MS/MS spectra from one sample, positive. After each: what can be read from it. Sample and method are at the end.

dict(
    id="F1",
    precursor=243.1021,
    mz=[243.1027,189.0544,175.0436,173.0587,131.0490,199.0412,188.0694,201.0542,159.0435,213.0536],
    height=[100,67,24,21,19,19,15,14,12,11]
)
The ion is C15H15O3+. Class: Coumarins and derivatives. Observed at 3.1 min.
Ranked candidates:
  Auraptenol, C=C(C)C(O)Cc1c(OC)ccc2ccc(=O)oc12 as [M+H-H2O]+ (0.30)
  Meranzin, COc1ccc2ccc(=O)oc2c1CC(O)C(C)(C)O as [M+H-2H2O]+ (0.05)
  something else (0.65)

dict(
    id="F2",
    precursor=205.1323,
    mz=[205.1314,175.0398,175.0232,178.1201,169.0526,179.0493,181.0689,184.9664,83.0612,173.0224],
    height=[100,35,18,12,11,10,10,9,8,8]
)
Best ion formula, uncertain: C10H18N2NaO+. A better scan would help confirm this. Observed at 2.9 min.

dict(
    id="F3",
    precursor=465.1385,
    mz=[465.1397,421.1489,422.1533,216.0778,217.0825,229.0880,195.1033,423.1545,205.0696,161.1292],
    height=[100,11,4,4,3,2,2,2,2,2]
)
C20H26NaO11+; most likely C20H26O11 as [M+Na]+. No structure assigned. A better scan would help confirm this. Observed at 3.3 min.
Ranked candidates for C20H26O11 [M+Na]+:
  CC=Cc1cc(OC)c(OC2OC(COC(=O)CC(=O)O)C(O)C(O)C2O)c(OC)c1 (in silico) (0.12)
  something else (0.88)

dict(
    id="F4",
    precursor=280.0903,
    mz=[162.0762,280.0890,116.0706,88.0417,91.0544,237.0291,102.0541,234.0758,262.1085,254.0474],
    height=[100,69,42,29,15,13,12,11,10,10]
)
By mass alone: 116.0706 C5H10NO2+, 102.0541 C4H8NO2+. Observed at 2.8 min.

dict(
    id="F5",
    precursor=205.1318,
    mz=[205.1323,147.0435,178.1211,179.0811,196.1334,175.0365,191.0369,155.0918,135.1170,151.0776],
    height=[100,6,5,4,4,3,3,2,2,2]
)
Best ion formula, uncertain: C10H18N2NaO+. A better scan would help confirm this. Observed at 2.9 min.

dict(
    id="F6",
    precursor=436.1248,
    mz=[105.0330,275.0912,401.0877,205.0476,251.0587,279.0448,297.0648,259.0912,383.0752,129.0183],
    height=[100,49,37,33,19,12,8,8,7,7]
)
C20H22NO10+; most likely C20H18O10 as [M+NH4]+. No structure assigned. Class: Organooxygen compounds. A better scan would help confirm this. Observed at 3.2 min.
Ranked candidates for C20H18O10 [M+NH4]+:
  O=C(OC(C(=O)O)C(O)C(O)C(OC(=O)c1ccccc1)C(=O)O)c1ccccc1 (in silico) (0.12)
  O=C(OC(C(=O)O)C(O)C(OC(=O)c1ccccc1)C(O)C(=O)O)c1ccccc1 (in silico) (0.03)
  something else (0.85)

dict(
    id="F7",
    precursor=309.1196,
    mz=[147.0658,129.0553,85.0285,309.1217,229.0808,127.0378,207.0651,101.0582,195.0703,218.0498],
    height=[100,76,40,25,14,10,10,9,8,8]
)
C12H21O9+; most likely C12H20O9 as [M+H]+. No structure assigned. Observed at 2.8 min.

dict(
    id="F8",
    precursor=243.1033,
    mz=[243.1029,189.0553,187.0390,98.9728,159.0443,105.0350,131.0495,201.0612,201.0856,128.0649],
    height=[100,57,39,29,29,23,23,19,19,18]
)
The ion is C15H15O3+. A better scan would help confirm this. Observed at 3.0 min.

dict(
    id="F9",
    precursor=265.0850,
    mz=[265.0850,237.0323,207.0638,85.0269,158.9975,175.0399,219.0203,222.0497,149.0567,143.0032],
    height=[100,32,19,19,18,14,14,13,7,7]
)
Best ion formula, uncertain: C15H14NaO3+. This ion alone may not settle the call. Observed at 2.8 min.

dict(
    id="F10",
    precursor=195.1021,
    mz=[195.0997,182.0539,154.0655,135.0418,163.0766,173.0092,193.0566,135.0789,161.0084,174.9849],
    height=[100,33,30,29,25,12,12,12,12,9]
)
Best ion formula, uncertain: C11H15O3+. Observed at 3.3 min.

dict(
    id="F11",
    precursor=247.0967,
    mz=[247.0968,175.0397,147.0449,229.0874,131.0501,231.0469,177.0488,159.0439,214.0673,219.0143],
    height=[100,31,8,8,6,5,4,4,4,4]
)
C14H15O4+; most likely C14H14O4 as [M+H]+. No structure assigned. Class: Coumarins and derivatives. Observed at 3.3 min.
Ranked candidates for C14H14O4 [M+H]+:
  CC1(C)Oc2ccc3ccc(=O)oc3c2CC1O (0.14)
  7-hydroxy-8-(2-hydroxy-3-methylbut-3-enyl)chromen-2-one, C=C(C)C(O)Cc1c(O)ccc2ccc(=O)oc12 (0.09)
  CC1(C)Oc2ccc3oc(=O)ccc3c2CC1O (0.04)
  something else (0.73)

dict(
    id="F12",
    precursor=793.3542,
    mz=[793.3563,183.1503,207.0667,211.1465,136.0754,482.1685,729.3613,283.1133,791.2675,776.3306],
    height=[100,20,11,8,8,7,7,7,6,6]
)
Mass differences fit NH3 to 776.3306. Observed at 3.1 min.

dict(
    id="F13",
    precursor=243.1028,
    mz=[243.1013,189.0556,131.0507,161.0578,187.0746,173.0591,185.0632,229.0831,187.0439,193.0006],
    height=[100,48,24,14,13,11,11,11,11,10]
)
C15H15O3+; most likely C15H14O3 as [M+H]+. No structure assigned. Observed at 2.8 min.

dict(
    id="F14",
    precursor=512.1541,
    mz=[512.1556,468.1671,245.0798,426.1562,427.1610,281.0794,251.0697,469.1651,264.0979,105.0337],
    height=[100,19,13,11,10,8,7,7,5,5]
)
C24H27NNaO10+; most likely C24H27NO10 as [M+Na]+. No structure assigned. A better scan would help confirm this. Observed at 3.0 min.

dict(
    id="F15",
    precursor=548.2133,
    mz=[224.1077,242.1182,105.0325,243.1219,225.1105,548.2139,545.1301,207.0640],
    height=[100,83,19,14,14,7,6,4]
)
Best ion formula, uncertain: C27H34NO11+. A better scan would help confirm this. Observed at 3.1 min.

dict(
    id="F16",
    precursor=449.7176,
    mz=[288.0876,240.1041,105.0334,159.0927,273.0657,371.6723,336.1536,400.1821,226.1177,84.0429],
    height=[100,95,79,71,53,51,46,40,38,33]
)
Mass differences fit C6H6 to 371.6723. Observed at 3.2 min.

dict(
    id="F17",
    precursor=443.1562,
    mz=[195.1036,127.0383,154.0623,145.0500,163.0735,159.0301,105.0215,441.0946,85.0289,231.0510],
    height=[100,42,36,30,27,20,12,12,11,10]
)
Best ion formula, uncertain: C20H27O11+. Much of the strong signal is not assigned to this ion. Observed at 3.3 min.

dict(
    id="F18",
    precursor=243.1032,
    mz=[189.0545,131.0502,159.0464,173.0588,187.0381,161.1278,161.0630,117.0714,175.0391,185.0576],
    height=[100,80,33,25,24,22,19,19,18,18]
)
Mass differences fit C5H8 to 175.0391. Observed at 3.0 min.

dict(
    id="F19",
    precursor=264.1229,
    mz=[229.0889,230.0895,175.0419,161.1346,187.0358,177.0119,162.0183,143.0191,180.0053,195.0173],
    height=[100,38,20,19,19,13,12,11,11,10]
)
Best ion formula, uncertain: C14H18NO4+. Observed at 2.9 min.

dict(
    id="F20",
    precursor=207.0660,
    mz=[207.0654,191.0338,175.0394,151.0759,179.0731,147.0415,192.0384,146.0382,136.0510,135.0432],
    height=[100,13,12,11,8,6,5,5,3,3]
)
The ion is C11H11O4+. May be an in-source fragment. Observed at 2.8 min.

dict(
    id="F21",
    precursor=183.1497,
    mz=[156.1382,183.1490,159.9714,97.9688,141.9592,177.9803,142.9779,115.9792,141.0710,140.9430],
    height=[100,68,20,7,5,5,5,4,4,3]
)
C10H19N2O+; most likely C10H18N2O as [M+H]+. No structure assigned. Observed at 2.9 min.

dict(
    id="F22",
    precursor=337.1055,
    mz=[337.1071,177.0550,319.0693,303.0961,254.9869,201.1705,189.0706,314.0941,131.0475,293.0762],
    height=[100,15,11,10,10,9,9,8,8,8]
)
Best ion formula, uncertain: C20H17O5+. A better scan would help confirm this. Observed at 3.1 min.

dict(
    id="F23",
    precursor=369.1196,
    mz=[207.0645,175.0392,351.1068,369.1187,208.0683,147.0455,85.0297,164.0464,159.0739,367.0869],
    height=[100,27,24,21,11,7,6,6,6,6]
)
Tentatively Sinapoylhexoside, COc1cc(C=CC(=O)OC2OC(CO)C(O)C(O)C2O)cc(OC)c1O or a related isomer (C17H22O10, [M+H-H2O]+). Class: Cinnamic acids and derivatives. Observed at 2.8 min.
Ranked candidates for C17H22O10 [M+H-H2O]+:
  COc1cc(C=CC(=O)OCC(O)C(O)C(O)C(O)C=O)cc(OC)c1O (0.17)
  COc1cc(C=CC(=O)OCC2OC(O)C(O)C(O)C2O)cc(OC)c1O (0.11)
  Sinapoylhexoside, COc1cc(C=CC(=O)OC2OC(CO)C(O)C(O)C2O)cc(OC)c1O (0.10)
  something else (0.62)

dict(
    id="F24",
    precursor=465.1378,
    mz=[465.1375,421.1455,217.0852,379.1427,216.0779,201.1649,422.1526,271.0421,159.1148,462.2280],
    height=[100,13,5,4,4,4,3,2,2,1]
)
C20H26NaO11+; most likely C20H26O11 as [M+Na]+. No structure assigned. Observed at 3.3 min.
Ranked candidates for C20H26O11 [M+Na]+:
  CC=Cc1cc(OC)c(OC2OC(COC(=O)CC(=O)O)C(O)C(O)C2O)c(OC)c1 (in silico) (0.16)
  something else (0.84)

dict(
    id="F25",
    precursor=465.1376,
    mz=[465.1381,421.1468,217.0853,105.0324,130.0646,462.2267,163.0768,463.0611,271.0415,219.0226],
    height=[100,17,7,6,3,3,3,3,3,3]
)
C20H26NaO11+; most likely C20H26O11 as [M+Na]+. No structure assigned. A better scan would help confirm this. Observed at 3.2 min.
Ranked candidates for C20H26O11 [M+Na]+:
  CC=Cc1cc(OC)c(OC2OC(COC(=O)CC(=O)O)C(O)C(O)C2O)c(OC)c1 (in silico) (0.12)
  something else (0.88)

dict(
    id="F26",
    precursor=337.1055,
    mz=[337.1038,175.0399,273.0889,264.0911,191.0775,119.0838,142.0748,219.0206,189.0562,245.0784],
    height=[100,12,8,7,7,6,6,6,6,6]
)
Best ion formula, uncertain: C20H17O5+. A better scan would help confirm this. Observed at 3.2 min.

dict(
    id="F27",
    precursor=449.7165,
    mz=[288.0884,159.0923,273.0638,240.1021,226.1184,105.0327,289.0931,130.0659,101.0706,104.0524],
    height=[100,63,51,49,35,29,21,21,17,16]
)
By mass alone: 130.0659 C9H8N+, 101.0706 C4H9N2O+. Possible markers: 130.0659 (indole methylene). Observed at 3.2 min.

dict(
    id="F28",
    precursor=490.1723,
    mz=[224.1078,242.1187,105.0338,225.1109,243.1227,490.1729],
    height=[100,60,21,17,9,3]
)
Best ion formula, uncertain: C24H28NO10+. Observed at 3.0 min.

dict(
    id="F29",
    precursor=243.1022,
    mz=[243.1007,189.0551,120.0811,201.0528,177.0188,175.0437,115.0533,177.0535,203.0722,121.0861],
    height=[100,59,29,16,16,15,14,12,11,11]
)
By mass alone: 120.0811 C8H10N+. Possible markers: 120.0811 (phenylalanine immonium). Observed at 3.0 min.

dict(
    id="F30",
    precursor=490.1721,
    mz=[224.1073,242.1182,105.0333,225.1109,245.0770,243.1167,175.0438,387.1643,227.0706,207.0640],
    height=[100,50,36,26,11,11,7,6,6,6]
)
C24H28NO10+; most likely C24H27NO10 as [M+H]+. No structure assigned. Observed at 3.0 min.
Ranked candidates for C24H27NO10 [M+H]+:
  O=C(O)CC(=O)OCC1OC(OC(CNC(=O)c2ccccc2)c2ccccc2)C(O)C(O)C1O (in silico) (0.22)
  something else (0.78)

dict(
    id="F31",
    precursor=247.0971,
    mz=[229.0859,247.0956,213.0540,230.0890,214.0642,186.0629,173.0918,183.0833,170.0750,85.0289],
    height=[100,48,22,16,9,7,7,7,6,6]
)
C14H15O4+; most likely C14H14O4 as [M+H]+. No structure assigned. A better scan would help confirm this. Observed at 3.2 min.
Ranked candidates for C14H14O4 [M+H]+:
  Aegelinol, CC1(C)Oc2cc3oc(=O)ccc3cc2CC1O (0.06)
  Torachrysone, COc1cc(O)c2c(O)c(C(C)=O)c(C)cc2c1 (0.05)
  Marmesin, CC(C)(O)C1Cc2cc3ccc(=O)oc3cc2O1 (0.03)
  something else (0.86)

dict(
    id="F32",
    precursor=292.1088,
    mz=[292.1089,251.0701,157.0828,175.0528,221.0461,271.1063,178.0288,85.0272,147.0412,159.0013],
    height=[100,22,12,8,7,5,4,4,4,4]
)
Unknown. Observed at 3.0 min.

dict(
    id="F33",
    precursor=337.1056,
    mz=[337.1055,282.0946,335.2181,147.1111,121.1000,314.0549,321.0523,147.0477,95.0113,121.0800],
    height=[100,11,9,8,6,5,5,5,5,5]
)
Best ion formula, uncertain: C20H17O5+. A better scan would help confirm this. Observed at 3.1 min.

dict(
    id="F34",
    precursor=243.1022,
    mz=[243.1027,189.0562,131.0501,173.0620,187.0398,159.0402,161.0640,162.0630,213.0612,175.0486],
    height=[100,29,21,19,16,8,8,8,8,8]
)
The ion is C15H15O3+. Observed at 3.1 min.

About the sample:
Organism: Citrus sinensis
Mass spectrometer: maXis 4G
Preparation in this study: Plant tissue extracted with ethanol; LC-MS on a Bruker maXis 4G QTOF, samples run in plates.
Material: Roots
Hlb disease rating: 3
Genotype: rootstock: Sour Orange
Health: Non-Survivor
Strain: Parson Brown
Dataset: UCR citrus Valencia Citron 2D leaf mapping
